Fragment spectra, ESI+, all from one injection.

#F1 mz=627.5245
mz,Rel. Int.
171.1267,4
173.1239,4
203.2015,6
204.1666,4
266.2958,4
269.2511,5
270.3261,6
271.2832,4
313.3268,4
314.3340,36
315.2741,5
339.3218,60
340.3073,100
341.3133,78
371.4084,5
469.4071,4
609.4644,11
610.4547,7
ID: Best ion formula, uncertain: C41H69O4+. The selected precursor is its M+2 isotope peak. RT = 45.0 min

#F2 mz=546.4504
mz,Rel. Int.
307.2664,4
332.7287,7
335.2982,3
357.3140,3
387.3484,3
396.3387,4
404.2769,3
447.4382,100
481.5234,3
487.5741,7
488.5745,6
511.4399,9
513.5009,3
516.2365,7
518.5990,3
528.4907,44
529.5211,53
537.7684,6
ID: Ion formula C34H60NO4+; adduct and structure open. A better scan would help confirm this. Much of the strong signal is not assigned to this ion. RT = 45.0 min

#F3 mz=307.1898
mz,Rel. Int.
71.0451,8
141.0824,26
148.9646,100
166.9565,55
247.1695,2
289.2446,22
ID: Ion formula C18H27O4+; adduct and structure open. A better scan would help confirm this. Much of the strong signal is not assigned to this ion. RT = 45.1 min

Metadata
Organism or sample type: Homo sapiens
Instrument: LTQ Orbitrap Velos
Treatment: mock infection
Time: 0 hours
Method: lipidomics, positive mode
Material: Calu-3 2B4 cells
Data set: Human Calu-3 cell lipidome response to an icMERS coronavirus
